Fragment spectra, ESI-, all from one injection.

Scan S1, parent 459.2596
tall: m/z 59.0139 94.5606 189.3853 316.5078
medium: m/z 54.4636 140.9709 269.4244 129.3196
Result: Ion formula probably C23H39O9-. A better scan would help confirm this. Some main peaks are unassigned, so the spectrum may be mixed. The spectrum may be mixed. RT = 1086 s Collision energy 30.

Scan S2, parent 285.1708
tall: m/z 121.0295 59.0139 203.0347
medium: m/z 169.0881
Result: Ion formula probably C15H25O5-. The spectrum may be mixed. RT = 1086 s Collision energy 30.
Peaks:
121.0295 = C7H5O2-
59.0139 = C2H3O2-

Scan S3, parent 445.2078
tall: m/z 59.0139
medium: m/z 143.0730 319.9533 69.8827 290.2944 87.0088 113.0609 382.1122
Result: Ion formula probably C21H33O10-. A better scan would help confirm this. The spectrum may be mixed. RT = 1086 s Collision energy 30.
Peaks:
113.0609 = C6H9O2-
87.0088 = C3H3O3-
59.0139 = C2H3O2-

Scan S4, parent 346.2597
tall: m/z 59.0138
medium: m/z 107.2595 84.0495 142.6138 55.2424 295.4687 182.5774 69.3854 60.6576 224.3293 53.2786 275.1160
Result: Ion formula C18H36NO5-; adduct and structure open. Some main peaks are unassigned, so the spectrum may be mixed. RT = 1086 s Collision energy 30.

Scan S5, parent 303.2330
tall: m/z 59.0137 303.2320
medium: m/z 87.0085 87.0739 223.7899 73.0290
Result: Ion formula probably C20H31O2-. A better scan would help confirm this. The spectrum may be mixed. RT = 1086 s Collision energy 30.
Peaks:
303.2320 = C20H31O2- precursor
73.0290 = C3H5O2-
59.0137 = C2H3O2-

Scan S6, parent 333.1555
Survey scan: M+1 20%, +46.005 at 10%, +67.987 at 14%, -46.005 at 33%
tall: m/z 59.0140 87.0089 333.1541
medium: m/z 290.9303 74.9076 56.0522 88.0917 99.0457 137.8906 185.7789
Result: Ion formula C15H25O8-; adduct and structure open. A better scan would help confirm this. RT = 1087 s Collision energy 30.
Peaks:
333.1541 = C15H25O8- precursor
99.0457 = C5H7O2-
87.0089 = C3H3O3-
59.0140 = C2H3O2-

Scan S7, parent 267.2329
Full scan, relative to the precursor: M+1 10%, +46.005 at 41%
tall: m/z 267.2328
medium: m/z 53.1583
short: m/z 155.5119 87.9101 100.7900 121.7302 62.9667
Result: Ion formula probably C17H31O2-. A better scan would help confirm this. RT = 1087 s Collision energy 30.

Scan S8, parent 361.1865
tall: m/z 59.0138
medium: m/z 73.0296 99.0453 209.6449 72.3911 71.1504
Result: Ion formula C17H29O8-; adduct and structure open. The spectrum may be mixed. RT = 1087 s Collision energy 30.
Peaks:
99.0453 = C5H7O2-
73.0296 = C3H5O2-
59.0138 = C2H3O2-

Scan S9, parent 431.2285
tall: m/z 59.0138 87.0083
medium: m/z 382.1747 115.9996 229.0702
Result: Ion formula C21H35O9-; adduct and structure open. A better scan would help confirm this. The spectrum may be mixed. RT = 1087 s Collision energy 30.
Peaks:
87.0083 = C3H3O3-
59.0138 = C2H3O2-

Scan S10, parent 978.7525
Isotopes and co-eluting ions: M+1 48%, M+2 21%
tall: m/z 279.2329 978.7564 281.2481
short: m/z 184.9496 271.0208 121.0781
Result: C57H105NO9P-; most likely C57H106NO9P as [M-H]-. No structure assigned. Class: Glycerophospholipids. RT = 1087 s Collision energy 30.
Structure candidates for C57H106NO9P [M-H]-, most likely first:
CCCCCC=CCC=CCCCCCCCC(=O)OCC(COP(=O)(O)OCCNC(=O)CCCCCCCCCCCCCCC)OC(=O)CCCCCCCC=CCCCCCCCC: 0.04
CCCCCC=CCC=CCCCCCCCC(=O)OCC(COP(=O)(O)OCCNC(=O)CCCCCCCCCCCCCCC)OC(=O)CCCCCCCCCC=CCCCCCC: 0.04
CCCCCC=CCC=CCCCCCCCC(=O)OCC(COP(=O)(O)OCCNC(=O)CCCCCCCCCCCCCCC)OC(=O)CCCCC=CCCCCCCCCCCC: 0.04
CCCCCC=CCC=CCCCCCCCC(=O)OCC(COP(=O)(O)OCCNC(=O)CCCCCCCCC)OC(=O)CCCCCCCCCCCCCC=CCCCCCCCC: 0.04
CCCCCC=CCC=CCCCCCCCC(=O)OCC(COP(=O)(O)OCCNC(=O)CCCCCCC)OC(=O)CCCCCCCCCCCCCCCC=CCCCCCCCC: 0.03
something else: 0.81
Peaks:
978.7564 = C57H105NO9P- precursor
281.2481 = C18H33O2-
279.2329 = C18H31O2-
184.9496 = C2H2O8P-

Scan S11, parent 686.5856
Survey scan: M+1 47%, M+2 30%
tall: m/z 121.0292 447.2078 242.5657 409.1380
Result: Ion formula C41H81ClNO4-; adduct and structure open. Another ion of the same compound would help confirm this. Some main peaks are unassigned, so the spectrum may be mixed. RT = 1087 s Collision energy 30.

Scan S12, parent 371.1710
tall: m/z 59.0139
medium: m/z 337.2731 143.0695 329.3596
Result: Ion formula probably C18H27O8-. The spectrum may be mixed. RT = 1088 s Collision energy 30.
Peaks:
59.0139 = C2H3O2-

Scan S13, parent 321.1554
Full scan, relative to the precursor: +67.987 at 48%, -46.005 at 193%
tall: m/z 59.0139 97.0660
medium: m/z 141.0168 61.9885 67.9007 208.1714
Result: Ion formula probably C14H25O8-. A better scan would help confirm this. RT = 1088 s Collision energy 30.
Peaks:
97.0660 = C6H9O-
59.0139 = C2H3O2-

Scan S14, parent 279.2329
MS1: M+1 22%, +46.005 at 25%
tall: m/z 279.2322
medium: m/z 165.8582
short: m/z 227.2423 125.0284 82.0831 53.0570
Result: Ion formula C18H31O2-; adduct and structure open. May be an in-source fragment. RT = 1088 s Collision energy 30.

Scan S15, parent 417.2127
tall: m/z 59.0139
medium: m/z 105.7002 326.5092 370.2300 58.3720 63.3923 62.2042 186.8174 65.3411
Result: Ion formula probably C20H33O9-. The spectrum may be mixed. RT = 1089 s Collision energy 30.
Peaks:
59.0139 = C2H3O2-

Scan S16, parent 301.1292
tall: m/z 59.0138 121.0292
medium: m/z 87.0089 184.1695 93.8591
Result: Ion formula probably C14H21O7-. The spectrum may be mixed. RT = 1089 s Collision energy 30.
Peaks:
121.0292 = C7H5O2-
87.0089 = C3H3O3-
59.0138 = C2H3O2-

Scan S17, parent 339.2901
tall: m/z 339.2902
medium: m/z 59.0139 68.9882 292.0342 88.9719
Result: Ion formula probably C21H39O3-. A better scan would help confirm this. The spectrum may be mixed. RT = 1089 s Collision energy 30.

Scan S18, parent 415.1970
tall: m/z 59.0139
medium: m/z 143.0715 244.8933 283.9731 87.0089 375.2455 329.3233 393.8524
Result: Ion formula C20H31O9-; adduct and structure open. A better scan would help confirm this. The spectrum may be mixed. RT = 1089 s Collision energy 30.
Peaks:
143.0715 = C7H11O3-
87.0089 = C3H3O3-
59.0139 = C2H3O2-

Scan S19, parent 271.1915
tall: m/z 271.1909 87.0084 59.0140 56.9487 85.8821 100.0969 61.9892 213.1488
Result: Ion formula probably C15H27O4-. The spectrum may be mixed. RT = 1089 s Collision energy 30.

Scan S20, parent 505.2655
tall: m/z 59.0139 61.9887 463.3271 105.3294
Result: Ion formula probably C24H41O11-. Another ion of the same compound would help confirm this. Some main peaks are unassigned, so the spectrum may be mixed. The spectrum may be mixed. RT = 1089 s Collision energy 30.

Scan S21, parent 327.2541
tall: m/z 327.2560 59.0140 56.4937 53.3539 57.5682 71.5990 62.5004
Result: Ion formula C19H35O4-; adduct and structure open. A better scan would help confirm this. The spectrum may be mixed. RT = 1089 s Collision energy 30.

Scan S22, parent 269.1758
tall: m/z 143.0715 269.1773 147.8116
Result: Ion formula probably C15H25O4-. A better scan would help confirm this. The spectrum may be mixed. RT = 1089 s Collision energy 30.
Peaks:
269.1773 = C15H25O4- precursor
143.0715 = C7H11O3-

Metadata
Source: Caenorhabditis elegans
Acquired on: Thermo Orbitrap ID-X Tribrid
Method: negative mode lipidomics, C18
Time: day 1 adult
Genotype: osm-8(dr170) mutant
Medium: NGM plates with OP50, 51 mM NaCl
Material: whole worms (day 1 adults)
Sample metadata: sample source: C.Elegans tissue
Study: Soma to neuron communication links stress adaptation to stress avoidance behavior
